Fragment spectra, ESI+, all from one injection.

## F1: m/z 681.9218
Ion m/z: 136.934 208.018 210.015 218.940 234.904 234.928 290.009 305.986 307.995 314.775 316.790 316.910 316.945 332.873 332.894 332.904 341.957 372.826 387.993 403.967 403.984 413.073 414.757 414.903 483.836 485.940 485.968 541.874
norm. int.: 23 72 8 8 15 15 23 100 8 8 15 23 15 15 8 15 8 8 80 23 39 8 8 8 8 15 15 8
Reads as inorganic or metal-containing ion. Confidence 0.65. tR 262 s.

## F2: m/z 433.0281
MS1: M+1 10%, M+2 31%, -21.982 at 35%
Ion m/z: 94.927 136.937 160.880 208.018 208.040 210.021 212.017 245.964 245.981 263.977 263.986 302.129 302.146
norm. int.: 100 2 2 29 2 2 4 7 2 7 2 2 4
Reads as inorganic or metal-containing ion. Confidence 0.80. tR 263 s.

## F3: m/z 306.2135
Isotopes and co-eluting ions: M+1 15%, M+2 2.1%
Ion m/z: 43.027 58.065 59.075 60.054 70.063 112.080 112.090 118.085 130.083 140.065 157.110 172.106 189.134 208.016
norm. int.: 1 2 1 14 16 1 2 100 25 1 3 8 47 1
Fragments with one fitting formula: 118.085 C5H12NO2+. tR 264 s.

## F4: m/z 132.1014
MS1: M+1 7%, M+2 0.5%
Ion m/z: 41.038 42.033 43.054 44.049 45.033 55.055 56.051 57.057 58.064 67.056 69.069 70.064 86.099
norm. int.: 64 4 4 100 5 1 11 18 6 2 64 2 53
Tentatively Leucine, CC(C)CC(N)C(=O)O or a related isomer (C6H13NO2, [M+H]+). Likely class: Carboxylic acids and derivatives. Confidence 0.62. tR 264 s.
Candidates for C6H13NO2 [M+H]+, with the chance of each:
Leucine, CC(C)CC(N)C(=O)O (0.62)
Isoleucine, CCC(C)C(N)C(=O)O (0.13)
none of these (0.25)
Peak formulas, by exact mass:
69.069: C5H9+
58.064: C3H8N+
56.051: C3H6N+
45.033: C2H5O+
44.049: C2H6N+
43.054: C3H7+
41.038: C3H5+

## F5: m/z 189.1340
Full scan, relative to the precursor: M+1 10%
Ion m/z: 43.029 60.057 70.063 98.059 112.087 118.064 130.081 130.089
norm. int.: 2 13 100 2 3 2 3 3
Tentative composition C7H17N4O2+. The call may need more than this one scan. Some main peaks are unassigned, so the spectrum may be mixed. tR 265 s.

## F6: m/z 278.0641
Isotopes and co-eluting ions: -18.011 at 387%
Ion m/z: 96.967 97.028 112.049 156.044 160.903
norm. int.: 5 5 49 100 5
Tentatively Dihydrobiopterin, CC(O)C(O)C1=Nc2c([nH]c(N)nc2=O)NC1 or a related isomer (C9H13N5O3, [M+K]+). Another ion of the same compound would help confirm this. Confidence 0.54. tR 265 s.
Peak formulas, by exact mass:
97.028: C5H5O2+

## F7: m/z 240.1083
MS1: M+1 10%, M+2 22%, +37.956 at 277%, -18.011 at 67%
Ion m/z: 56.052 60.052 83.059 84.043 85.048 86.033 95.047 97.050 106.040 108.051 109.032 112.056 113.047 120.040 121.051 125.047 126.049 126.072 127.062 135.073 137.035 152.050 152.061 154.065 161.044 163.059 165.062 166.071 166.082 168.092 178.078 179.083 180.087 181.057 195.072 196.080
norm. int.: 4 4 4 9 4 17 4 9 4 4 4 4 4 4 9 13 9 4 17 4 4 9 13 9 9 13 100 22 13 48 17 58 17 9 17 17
Tentative composition C9H14N5O3+. A better scan would help confirm this. Some main peaks are unassigned, so the spectrum may be mixed. tR 266 s.

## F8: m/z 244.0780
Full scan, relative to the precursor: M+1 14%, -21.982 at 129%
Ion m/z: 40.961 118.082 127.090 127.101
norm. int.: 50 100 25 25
Ion formula C8H15NNaO6+; adduct and structure open. Another ion of the same compound would help confirm this. Some main peaks are unassigned, so the spectrum may be mixed. tR 266 s.

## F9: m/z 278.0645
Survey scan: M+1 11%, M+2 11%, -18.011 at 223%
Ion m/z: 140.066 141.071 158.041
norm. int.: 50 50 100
Tentative composition C9H13KN5O3+. Another ion of the same compound would help confirm this. Some main peaks are unassigned, so the spectrum may be mixed. tR 266 s.

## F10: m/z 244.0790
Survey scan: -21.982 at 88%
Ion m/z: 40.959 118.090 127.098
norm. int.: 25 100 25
Ion formula C8H15NNaO6+; adduct and structure open. Another ion of the same compound would help confirm this. Some main peaks are unassigned, so the spectrum may be mixed. tR 266 s.

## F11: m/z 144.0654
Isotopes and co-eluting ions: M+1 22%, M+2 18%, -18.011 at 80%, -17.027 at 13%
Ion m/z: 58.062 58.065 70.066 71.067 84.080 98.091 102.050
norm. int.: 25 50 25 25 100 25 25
Precursor loses C2H2O3 to 70.066, C3H2O3 to 58.065. Fragments with one fitting formula: 84.080 C5H10N+, 70.066 C4H8N+, 58.065 C3H8N+. Often a marker: 84.080 (lysine or pipecolate immonium), 70.066 (proline immonium); isomers are possible. tR 267 s.

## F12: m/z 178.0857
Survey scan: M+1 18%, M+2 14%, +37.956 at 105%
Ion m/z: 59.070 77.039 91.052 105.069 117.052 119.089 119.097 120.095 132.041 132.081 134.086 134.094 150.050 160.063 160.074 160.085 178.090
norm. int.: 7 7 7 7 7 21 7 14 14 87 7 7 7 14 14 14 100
Precursor loses CH2O2 to 132.081. Formula candidates: C10H12NO2+ (26% of fragment height). The first would be C10H11NO2 as [M+H]+. If C10H12NO2+: fragments: 132.081 C9H10N+, 105.069 C8H9+, 77.039 C6H5+. tR 268 s.

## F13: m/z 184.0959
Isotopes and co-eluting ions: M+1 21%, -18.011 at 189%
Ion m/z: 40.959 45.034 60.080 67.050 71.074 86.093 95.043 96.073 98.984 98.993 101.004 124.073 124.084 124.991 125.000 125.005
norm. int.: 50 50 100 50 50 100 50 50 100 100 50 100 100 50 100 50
Ion formula C9H14NO3+; adduct and structure open. Another ion of the same compound would help confirm this. Some main peaks are unassigned, so the spectrum may be mixed. tR 268 s.

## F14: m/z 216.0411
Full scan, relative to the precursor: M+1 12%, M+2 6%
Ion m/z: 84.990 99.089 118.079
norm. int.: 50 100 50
Tentative composition C10H11KNO2+. Another ion of the same compound would help confirm this. Some main peaks are unassigned, so the spectrum may be mixed. tR 268 s.

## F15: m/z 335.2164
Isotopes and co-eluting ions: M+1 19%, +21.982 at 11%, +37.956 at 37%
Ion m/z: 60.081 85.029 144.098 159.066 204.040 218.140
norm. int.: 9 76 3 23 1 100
Formula candidates: C15H31N2O6+ (90% of fragment height). The first would be C15H30N2O6 as [M+H]+. If C15H31N2O6+: assigned ions: 218.140 C10H20NO4+, 159.066 C7H11O4+, 85.029 C4H5O2+, 60.081 C3H10N+. tR 268 s.

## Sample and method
Organism or sample type: Homo sapiens
Mass spectrometer: ABI Sciex 6600 TripleTOF
Genotype: wild type
Strain: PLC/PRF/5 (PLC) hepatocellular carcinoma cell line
Material: Cultured cells
Sample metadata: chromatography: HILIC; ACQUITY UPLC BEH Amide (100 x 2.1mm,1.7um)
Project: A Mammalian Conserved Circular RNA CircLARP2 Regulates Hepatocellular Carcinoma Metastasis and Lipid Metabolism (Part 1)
